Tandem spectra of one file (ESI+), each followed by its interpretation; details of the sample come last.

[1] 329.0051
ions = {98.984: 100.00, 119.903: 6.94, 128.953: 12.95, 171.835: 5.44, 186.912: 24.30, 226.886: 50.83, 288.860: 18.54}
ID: Likely inorganic or metal-containing ion. Estimated probability 0.80. tR 108 s.

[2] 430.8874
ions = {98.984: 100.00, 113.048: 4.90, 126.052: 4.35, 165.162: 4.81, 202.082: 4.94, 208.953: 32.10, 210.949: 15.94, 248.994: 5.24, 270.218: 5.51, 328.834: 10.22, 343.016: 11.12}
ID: Likely inorganic or metal-containing ion. Estimated probability 0.80. tR 81 s.

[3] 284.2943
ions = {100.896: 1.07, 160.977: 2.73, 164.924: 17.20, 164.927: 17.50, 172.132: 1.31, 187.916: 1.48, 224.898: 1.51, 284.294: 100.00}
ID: Tentative composition C18H38NO+. tR 44 s.

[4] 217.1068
ions = {111.044: (8.12, "C6H7O2+ (C4H10O3 lost)"), 129.053: 2.26, 155.070: (40.92, "C8H11O3+ (C2H6O2 lost)"), 159.840: 1.87, 173.081: (35.03, "C8H13O4+ (C2H4O lost)"), 199.097: 2.87, 199.923: 1.73, 217.107: (100.00, "C10H17O5+ (precursor)")}
ID: Tentative composition C10H17O5+. This spectrum alone may not be enough to confirm it. Estimated probability 0.57. tR 85 s.
Chance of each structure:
- bis(2-hydroxyethyl) hexanedioate, O=C(CCCCC(=O)OCCO)OCCO as [M+H-H2O]+, p=7%
- Lactone G (AA-DEG), O=C1CCCCC(=O)OCCOCCO1 as [M+H]+, p=7%
- 6-[2-(2-hydroxyethoxy)ethoxy]-6-oxohexanoic acid, O=C(O)CCCCC(=O)OCCOCCO as [M+H-H2O]+, p=5%
- none of these, p=81%

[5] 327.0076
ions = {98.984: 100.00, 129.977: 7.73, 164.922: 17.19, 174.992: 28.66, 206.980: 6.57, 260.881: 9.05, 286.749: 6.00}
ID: Tentative composition C9H19Cl3O4P+. Estimated probability 0.57. tR 24 s.
Chance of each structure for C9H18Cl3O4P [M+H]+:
- Tris(1-chloro-2-propyl)phosphate, CC(CCl)OP(=O)(OC(C)CCl)OC(C)CCl, p=20%
- none of these, p=80%

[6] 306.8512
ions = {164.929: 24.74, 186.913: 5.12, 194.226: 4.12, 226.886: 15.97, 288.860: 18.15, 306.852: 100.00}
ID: Likely inorganic or metal-containing ion. This scan alone may not settle the call. Estimated probability 0.78. tR 95 s.

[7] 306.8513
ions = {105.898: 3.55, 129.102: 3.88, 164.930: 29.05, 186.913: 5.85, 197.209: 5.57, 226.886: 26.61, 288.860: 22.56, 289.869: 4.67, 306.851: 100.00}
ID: Likely inorganic or metal-containing ion. This scan alone may not settle the call. Estimated probability 0.78. tR 32 s.

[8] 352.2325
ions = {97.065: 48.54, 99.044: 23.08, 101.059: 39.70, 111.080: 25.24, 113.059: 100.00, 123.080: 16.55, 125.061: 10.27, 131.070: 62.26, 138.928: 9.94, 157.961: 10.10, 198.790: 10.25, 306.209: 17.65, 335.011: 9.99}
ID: Candidate ion formulas, none certain: C16H34NO7+ (69% of fragment height). Under C16H34NO7+: main product ions: 131.070 C6H11O3+, 123.080 C8H11O+, 113.059 C6H9O2+, 111.080 C7H11O+, 101.059 C5H9O2+, 99.044 C5H7O2+, 97.065 C6H9O+. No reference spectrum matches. tR 186 s.

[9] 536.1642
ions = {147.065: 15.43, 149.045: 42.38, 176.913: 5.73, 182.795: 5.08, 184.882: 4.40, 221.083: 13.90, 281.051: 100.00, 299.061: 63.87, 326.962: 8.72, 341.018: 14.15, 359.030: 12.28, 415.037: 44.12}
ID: Low-mass fragments fit 149.045 C5H9O5+, 147.065 C6H11O4+. No formula scored well. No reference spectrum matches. tR 21 s.

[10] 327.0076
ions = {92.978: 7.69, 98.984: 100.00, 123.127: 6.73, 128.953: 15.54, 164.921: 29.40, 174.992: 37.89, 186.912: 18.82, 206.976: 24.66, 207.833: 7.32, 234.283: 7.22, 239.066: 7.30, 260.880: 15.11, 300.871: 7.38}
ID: Tentative composition C9H19Cl3O4P+. Class: Organic phosphoric acids and derivatives. Estimated probability 0.57. tR 90 s.
Chance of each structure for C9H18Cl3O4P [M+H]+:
- Tris(1-chloro-2-propyl)phosphate, CC(CCl)OP(=O)(OC(C)CCl)OC(C)CCl, p=20%
- none of these, p=80%

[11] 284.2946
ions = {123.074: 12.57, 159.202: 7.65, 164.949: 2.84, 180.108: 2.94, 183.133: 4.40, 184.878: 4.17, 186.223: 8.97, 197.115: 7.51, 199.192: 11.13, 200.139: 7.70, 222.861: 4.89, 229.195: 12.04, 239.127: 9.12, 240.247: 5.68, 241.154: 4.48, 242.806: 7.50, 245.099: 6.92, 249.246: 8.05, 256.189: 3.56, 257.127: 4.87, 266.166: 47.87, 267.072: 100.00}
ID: Tentative composition C18H38NO+. tR 110 s.

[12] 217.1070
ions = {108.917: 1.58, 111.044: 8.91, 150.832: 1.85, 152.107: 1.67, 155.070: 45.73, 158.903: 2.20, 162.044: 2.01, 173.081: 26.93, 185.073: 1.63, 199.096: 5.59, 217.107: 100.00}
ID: Neutral losses: H2O to 199.096. Candidate ion formulas, none certain: C10H17O5+ (68% of fragment height). If right, neutral C10H16O5, [M+H]+. Under C10H17O5+: assigned ions: 199.096 C10H15O4+, 173.081 C8H13O4+, 155.070 C8H11O3+, 111.044 C6H7O2+. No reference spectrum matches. tR 148 s.

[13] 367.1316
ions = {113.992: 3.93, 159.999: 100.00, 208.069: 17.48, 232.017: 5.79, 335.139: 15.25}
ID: The ion is C17H23N2O5S+. This scan alone may not settle the call. tR 165 s.

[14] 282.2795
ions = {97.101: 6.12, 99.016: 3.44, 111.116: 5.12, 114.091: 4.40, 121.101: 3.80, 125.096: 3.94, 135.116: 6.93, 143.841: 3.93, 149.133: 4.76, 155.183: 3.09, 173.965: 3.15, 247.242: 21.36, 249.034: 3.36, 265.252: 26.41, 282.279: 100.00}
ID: Neutral losses: NH3 to 265.252, H2O + NH3 to 247.242. Candidate ion formulas, none certain: C18H36NO+ (67% of fragment height). If right, neutral C18H35NO, [M+H]+. Under C18H36NO+: peaks explained: 265.252 C18H33O+, 247.242 C18H31+, 149.133 C11H17+, 135.116 C10H15+, 125.096 C8H13O+, 121.101 C9H13+, 114.091 C6H12NO+, 111.116 C8H15+, 97.101 C7H13+. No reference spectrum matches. tR 48 s.

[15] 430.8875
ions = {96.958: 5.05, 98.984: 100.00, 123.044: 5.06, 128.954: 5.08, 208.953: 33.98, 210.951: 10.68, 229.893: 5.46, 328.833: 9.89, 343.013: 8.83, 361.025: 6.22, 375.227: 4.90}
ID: Likely inorganic or metal-containing ion. Estimated probability 0.80. tR 144 s.

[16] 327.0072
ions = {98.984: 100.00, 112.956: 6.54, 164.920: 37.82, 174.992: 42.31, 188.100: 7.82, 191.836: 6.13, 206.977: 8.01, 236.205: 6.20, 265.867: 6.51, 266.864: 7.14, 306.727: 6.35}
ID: Tentative composition C9H19Cl3O4P+. Estimated probability 0.57. tR 153 s.
Chance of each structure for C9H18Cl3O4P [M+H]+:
- Tris(1-chloro-2-propyl)phosphate, CC(CCl)OP(=O)(OC(C)CCl)OC(C)CCl, p=20%
- none of these, p=80%

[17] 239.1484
ions = {133.086: (100.00, "C6H13O3+ (C4H10O3 lost)"), 151.096: (9.28, "C6H15O4+ (C4H8O2 lost)"), 177.112: (11.66, "C8H17O4+ (C2H6O2 lost)"), 195.123: (8.75, "C8H19O5+ (C2H4O lost)"), 239.149: (21.50, "C10H23O6+ (precursor)")}
ID: Tentatively pentaethylene glycol, OCCOCCOCCOCCOCCO (C10H22O6, [M+H]+). Class: Organooxygen compounds. Estimated probability 0.68. tR 173 s.
Chance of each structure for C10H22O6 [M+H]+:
- pentaethylene glycol, OCCOCCOCCOCCOCCO, p=68%
- none of these, p=32%

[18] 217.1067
ions = {111.044: (16.39, "C6H7O2+ (C4H10O3 lost)"), 123.960: 1.95, 155.070: (57.18, "C8H11O3+ (C2H6O2 lost)"), 173.081: (35.82, "C8H13O4+ (C2H4O lost)"), 199.096: (6.92, "C10H15O4+ (H2O lost)"), 217.107: (100.00, "C10H17O5+ (precursor)")}
ID: Tentative composition C10H17O5+. This spectrum alone may not be enough to confirm it. Estimated probability 0.65. tR 27 s.
Chance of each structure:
- bis(2-hydroxyethyl) hexanedioate, O=C(CCCCC(=O)OCCO)OCCO as [M+H-H2O]+, p=7%
- Lactone G (AA-DEG), O=C1CCCCC(=O)OCCOCCO1 as [M+H]+, p=7%
- 6-[2-(2-hydroxyethoxy)ethoxy]-6-oxohexanoic acid, O=C(O)CCCCC(=O)OCCOCCO as [M+H-H2O]+, p=5%
- none of these, p=81%

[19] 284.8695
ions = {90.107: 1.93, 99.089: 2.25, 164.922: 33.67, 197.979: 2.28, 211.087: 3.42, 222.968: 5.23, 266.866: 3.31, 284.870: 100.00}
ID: Likely inorganic or metal-containing ion. Estimated probability 0.80. tR 29 s.

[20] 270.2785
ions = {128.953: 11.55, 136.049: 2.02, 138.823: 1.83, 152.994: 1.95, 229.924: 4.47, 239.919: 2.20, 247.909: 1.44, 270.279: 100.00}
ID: Tentative composition C17H36NO+. This scan alone may not settle the call. tR 52 s.

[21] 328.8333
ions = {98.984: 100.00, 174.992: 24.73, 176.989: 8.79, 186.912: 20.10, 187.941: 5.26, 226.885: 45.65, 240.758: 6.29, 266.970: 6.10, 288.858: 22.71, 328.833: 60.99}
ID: Likely inorganic or metal-containing ion. Estimated probability 0.65. tR 46 s.

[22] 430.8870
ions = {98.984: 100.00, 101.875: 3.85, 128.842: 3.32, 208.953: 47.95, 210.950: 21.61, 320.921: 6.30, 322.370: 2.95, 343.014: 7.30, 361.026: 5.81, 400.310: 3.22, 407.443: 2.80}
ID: Likely inorganic or metal-containing ion. Estimated probability 0.80. tR 15 s.

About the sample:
Organism or sample type: Homo sapiens
MS platform: LTQ Orbitrap Velos
Sample metadata: treatment: MERS-CoV delta35 mutant infection; time: 3 hours; method: lipidomics, positive mode; material: Calu-3 2B4 cells
Project: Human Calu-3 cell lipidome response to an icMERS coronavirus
